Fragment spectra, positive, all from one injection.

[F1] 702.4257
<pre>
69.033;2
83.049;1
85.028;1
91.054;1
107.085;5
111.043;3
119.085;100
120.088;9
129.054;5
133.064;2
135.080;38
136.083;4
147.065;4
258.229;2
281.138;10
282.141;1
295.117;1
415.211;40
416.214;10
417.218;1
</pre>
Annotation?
By mass alone: 129.054 C6H9O3+, 119.085 C9H11+, 107.085 C8H11+. Tentative formulas, best first: C38H60N3O9+ (score 0.12, explains 98%). tR 10.1 min.

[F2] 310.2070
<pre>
95.034;41
108.042;29 "C4H7NNaO+"
109.049;6
110.058;8 "C4H9NNaO+"
122.058;22 "C5H9NNaO+"
136.073;5 "C6H11NNaO+"
150.088;7 "C7H13NNaO+"
164.105;8 "C8H15NNaO+"
179.128;10
193.143;100
194.147;12
208.132;8 "C12H18NO2+"
211.118;10
223.142;13 "C10H20N2NaO2+ (C4H9NO lost)"
225.133;80
226.137;9
237.157;92 "C11H22N2NaO2+ (C3H7NO lost)"
238.161;14
248.199;7
280.212;48
281.216;6
310.210;65 "precursor"
</pre>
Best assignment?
Likely formula C14H29N3O3 ([M+Na]+, ion C14H29N3NaO3+). This ion alone may not settle the call. tR 10.3 min.

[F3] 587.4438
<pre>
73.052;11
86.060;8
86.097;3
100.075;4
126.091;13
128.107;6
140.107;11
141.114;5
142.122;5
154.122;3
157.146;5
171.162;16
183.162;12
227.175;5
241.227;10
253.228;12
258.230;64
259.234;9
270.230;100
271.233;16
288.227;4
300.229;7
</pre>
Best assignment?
By mass alone: 140.107 C8H14NO+, 128.107 C7H14NO+, 126.091 C7H12NO+, 86.060 C4H8NO+. tR 10.3 min.

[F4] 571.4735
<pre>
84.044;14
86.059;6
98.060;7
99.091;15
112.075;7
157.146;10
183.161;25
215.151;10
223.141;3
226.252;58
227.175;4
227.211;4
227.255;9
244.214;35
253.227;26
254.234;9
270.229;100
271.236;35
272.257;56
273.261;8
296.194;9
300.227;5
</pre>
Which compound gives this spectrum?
By mass alone: 99.091 C5H11N2+, 86.059 C4H8NO+, 84.044 C4H6NO+. tR 10.8 min.

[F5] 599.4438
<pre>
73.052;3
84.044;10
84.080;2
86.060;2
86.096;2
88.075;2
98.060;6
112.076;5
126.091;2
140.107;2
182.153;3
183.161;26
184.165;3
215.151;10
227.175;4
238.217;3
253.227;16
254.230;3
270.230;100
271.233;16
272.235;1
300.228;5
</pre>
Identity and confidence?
By mass alone: 112.076 C6H10NO+, 84.044 C4H6NO+. tR 10.8 min.

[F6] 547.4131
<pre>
73.052;5
84.081;2
86.060;9 "C4H8NO+"
88.075;4
100.076;4
114.091;6 "C6H12NO+"
128.108;4
145.122;2
156.138;3
157.146;29
158.149;2
189.136;3
201.160;3
212.202;2
214.181;3
226.252;5 "C15H32N+"
227.212;15
228.215;3
244.214;100
245.218;12
272.257;5 "C16H34NO2+"
274.212;4
</pre>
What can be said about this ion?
Ion formula probably C26H55N6O6+. tR 10.9 min.
Structure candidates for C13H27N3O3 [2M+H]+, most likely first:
Fragin, CCCCCCCC(=O)NCC(C(C)C)[N+]([O-])=NO, p=30%
other, p=70%

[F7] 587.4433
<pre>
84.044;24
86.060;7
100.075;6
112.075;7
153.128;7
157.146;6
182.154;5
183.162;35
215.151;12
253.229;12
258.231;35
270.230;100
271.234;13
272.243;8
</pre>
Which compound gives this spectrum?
By mass alone: 112.075 C6H10NO+, 86.060 C4H8NO+, 84.044 C4H6NO+. Commonly read as 84.044 (glutamate or glutamine fragment), though other structures fit. tR 11.0 min.

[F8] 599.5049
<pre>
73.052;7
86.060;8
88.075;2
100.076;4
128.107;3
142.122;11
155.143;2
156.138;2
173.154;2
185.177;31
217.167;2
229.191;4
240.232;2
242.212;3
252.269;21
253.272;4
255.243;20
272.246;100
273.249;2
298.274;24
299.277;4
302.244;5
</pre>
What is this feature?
By mass alone: 142.122 C8H16NO+, 86.060 C4H8NO+. tR 11.1 min.

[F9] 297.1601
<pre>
81.070;3
95.086;4 "C7H11+"
148.101;2
163.123;7 "C10H15N2+"
164.131;6
165.137;3
167.064;2
168.072;7
179.127;2
181.079;8 "C9H13N2S+"
182.087;11 "C9H14N2S+•"
196.101;7
197.111;94 "C10H17N2S+"
198.113;11
199.107;4
205.171;2
211.119;2
223.141;3
251.158;8
252.269;30
253.274;4
297.164;100 "precursor"
</pre>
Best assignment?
Ion formula probably C15H25N2O2S+. tR 11.3 min.

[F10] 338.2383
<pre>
86.096;90 "C5H12N+"
95.034;35
103.122;5 "C5H15N2+"
108.042;29 "C4H7NNaO+"
122.057;23 "C5H9NNaO+"
124.073;7 "C5H11NNaO+"
150.088;6 "C7H13NNaO+"
164.104;9 "C8H15NNaO+"
178.120;12 "C9H17NNaO+"
207.159;89
208.163;12
238.139;6
239.148;81
240.152;9
251.172;100 "C12H24N2NaO2+ (C4H9NO lost)"
252.175;15
276.228;12
308.244;24
309.246;7
324.324;8
338.241;82 "precursor"
</pre>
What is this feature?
Likely formula C16H33N3O3 ([M+Na]+, ion C16H33N3NaO3+). This ion alone may not settle the call. tR 11.9 min.

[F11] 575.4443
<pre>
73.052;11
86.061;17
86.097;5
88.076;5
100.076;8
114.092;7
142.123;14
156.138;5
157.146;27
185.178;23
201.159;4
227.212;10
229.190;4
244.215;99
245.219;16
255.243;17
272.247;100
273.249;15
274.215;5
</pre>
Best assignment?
By mass alone: 156.138 C9H18NO+, 142.123 C8H16NO+, 114.092 C6H12NO+, 100.076 C5H10NO+, 88.076 C4H10NO+. tR 12.2 min.

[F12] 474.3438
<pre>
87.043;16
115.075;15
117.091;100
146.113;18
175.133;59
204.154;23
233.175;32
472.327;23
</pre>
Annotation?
By mass alone: 117.091 C6H13O2+, 115.075 C6H11O2+, 87.043 C4H7O2+. tR 12.9 min.

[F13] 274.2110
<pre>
73.052;46
84.081;22 "C5H10N+"
86.060;100 "C4H8NO+"
87.066;14
88.075;45 "C4H10NO+"
100.076;49 "C5H10NO+"
101.107;10 "C5H13N2+"
114.091;9 "C6H12NO+"
115.099;7
128.106;21 "C7H14NO+"
142.122;51 "C8H16NO+ (piece *NC(=O)CCCCCCC)"
143.126;12
156.139;13 "C9H18NO+ (piece *CNC(=O)CCCCCCC)"
157.146;17
173.154;11 "C10H21O2+"
185.177;63
186.179;12
227.211;7
229.191;10 "C12H25N2O2+ (CH3NO lost)"
244.214;11
255.244;47
256.248;14
</pre>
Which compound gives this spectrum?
[M+H]+ of C13H27N3O3, probably Fragin, CCCCCCCC(=O)NCC(C(C)C)[N+]([O-])=NO. tR 14.2 min.
Structure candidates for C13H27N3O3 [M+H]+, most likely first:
Fragin, CCCCCCCC(=O)NCC(C(C)C)[N+]([O-])=NO, p=72%
other, p=28%

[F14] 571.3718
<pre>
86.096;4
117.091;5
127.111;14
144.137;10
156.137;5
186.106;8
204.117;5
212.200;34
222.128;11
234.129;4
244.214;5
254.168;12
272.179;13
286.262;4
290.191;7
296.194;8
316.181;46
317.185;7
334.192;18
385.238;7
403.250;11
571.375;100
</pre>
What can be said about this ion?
By mass alone: 127.111 C8H15O+, 117.091 C6H13O2+, 86.096 C5H12N+. tR 14.4 min.

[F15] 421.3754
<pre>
123.092;4 "C7H11N2+"
150.115;3
165.138;100 "C10H17N2+"
166.142;11
283.263;4 "C18H35O2+"
421.378;10 "precursor"
</pre>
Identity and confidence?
Ion formula probably C26H49N2O2+. tR 14.9 min.

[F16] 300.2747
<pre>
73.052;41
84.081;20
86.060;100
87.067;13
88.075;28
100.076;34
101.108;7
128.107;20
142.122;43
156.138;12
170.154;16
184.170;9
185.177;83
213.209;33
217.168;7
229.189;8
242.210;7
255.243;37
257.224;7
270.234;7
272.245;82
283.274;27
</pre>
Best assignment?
Precursor loses C2H4 to 272.245. By mass alone: 100.076 C5H10NO+, 88.075 C4H10NO+, 86.060 C4H8NO+, 84.081 C5H10N+. Commonly read as 84.081 (lysine or pipecolate immonium), though other structures fit. tR 15.5 min.

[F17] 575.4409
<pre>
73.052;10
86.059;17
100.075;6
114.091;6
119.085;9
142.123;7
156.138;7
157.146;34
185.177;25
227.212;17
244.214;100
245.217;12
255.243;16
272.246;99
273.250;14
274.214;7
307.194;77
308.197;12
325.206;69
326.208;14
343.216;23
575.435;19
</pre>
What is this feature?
By mass alone: 156.138 C9H18NO+, 119.085 C9H11+, 114.091 C6H12NO+, 86.059 C4H8NO+. tR 15.5 min.

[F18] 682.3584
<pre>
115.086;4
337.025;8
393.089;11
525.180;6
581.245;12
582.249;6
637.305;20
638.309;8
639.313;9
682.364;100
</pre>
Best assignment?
Precursor loses C2H7N to 637.305. By mass alone: 115.086 C5H11N2O+. Tentative formulas, best first: C44H48N3O4+ (score 0.09, explains 78%). tR 15.8 min.

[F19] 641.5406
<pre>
70.065;24 "C4H8N+"
97.076;3
97.101;2
113.071;2
114.055;2
115.087;100 "C5H11N2O+"
116.071;26 "C5H10NO2+"
116.089;6
117.074;2
121.102;2
133.098;8 "C5H13N2O2+"
141.066;2
159.076;5 "C6H11N2O3+"
237.222;3
324.256;2
333.291;3
351.302;5
352.286;12 "C24H36N2+•"
353.289;3
369.313;3
639.531;14
641.546;40 "precursor"
</pre>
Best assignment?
Likely formula C37H72N2O6 ([M+H]+, ion C37H73N2O6+). Class: Carboxylic acids and derivatives. tR 17.6 min.

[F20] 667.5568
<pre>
70.065;21 "C4H8N+"
83.086;2
97.076;2
97.102;2
113.071;2
114.055;2
115.087;100 "C5H11N2O+"
116.071;23 "C5H10NO2+"
116.089;6
133.097;8 "C5H13N2O2+"
141.066;2
159.077;5 "C6H11N2O3+"
237.222;4
254.248;2
333.290;5 "C21H37N2O+"
351.302;8
352.286;16 "C24H36N2+•"
353.289;4
369.313;6
370.314;2
665.582;12
667.562;60 "precursor"
</pre>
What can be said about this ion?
Likely formula C39H74N2O6 ([M+H]+, ion C39H75N2O6+). tR 17.6 min.
Structure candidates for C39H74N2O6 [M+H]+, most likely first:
CCCCCCC=CCCCCCCCC(O)CC(=O)OC(CCCCCCCCCCCCC)CC(=O)NC(CCCN)C(=O)O (in silico), p=11%
other, p=89%

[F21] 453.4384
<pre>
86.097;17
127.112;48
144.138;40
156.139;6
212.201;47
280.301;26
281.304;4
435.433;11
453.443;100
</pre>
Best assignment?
By mass alone: 144.138 C8H18NO+, 86.097 C5H12N+. Commonly read as 86.097 (leucine or isoleucine immonium), though other structures fit. tR 17.6 min.

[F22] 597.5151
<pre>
70.065;29 "C4H8N+"
95.034;6 "C2H7O4+"
115.087;100 "C5H11N2O+"
116.071;23 "C5H10NO2+"
116.089;9
133.098;7
179.129;10
211.119;7
212.200;6 "C13H26NO+"
223.144;10 "C12H19N2O2+"
239.151;6
251.173;11
296.196;29
324.228;22 "C19H32O4+•"
325.233;8
351.302;5
352.286;10
540.334;10
570.333;12
597.521;95 "precursor"
</pre>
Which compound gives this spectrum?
Tentatively 5-amino-2-(9-dodecanoyloxyoctadecanoylamino)pentanoic acid, CCCCCCCCCCCC(=O)OC(CCCCCCCCC)CCCCCCCC(=O)NC(CCCN)C(=O)O or a related isomer (C35H68N2O5, [M+H]+). tR 17.7 min.
Structure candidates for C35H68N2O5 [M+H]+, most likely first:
NAOrn 14:0/16:0, CCCCCCCCCCCCCC(=O)OC(CCCCCCCC)CCCCCCC(=O)NC(CCCN)C(=O)O, p=8%
5-amino-2-(9-decanoyloxyicosanoylamino)pentanoic acid, CCCCCCCCCCCC(CCCCCCCC(=O)NC(CCCN)C(=O)O)OC(=O)CCCCCCCCC, p=4%
5-amino-2-(9-undecanoyloxynonadecanoylamino)pentanoic acid, CCCCCCCCCCC(=O)OC(CCCCCCCCCC)CCCCCCCC(=O)NC(CCCN)C(=O)O, p=3%
5-amino-2-(9-dodecanoyloxyoctadecanoylamino)pentanoic acid, CCCCCCCCCCCC(=O)OC(CCCCCCCCC)CCCCCCCC(=O)NC(CCCN)C(=O)O, p=3%
other, p=82%

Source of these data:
Sample origin: Burkholderia
Acquired on: impact
Run details: strain: Burkholderia cenocepacia K56-2; time: 48 h; extract: ethyl acetate; genotype: wild type; medium: LB
Study: Burkholderia trimethoprim LB
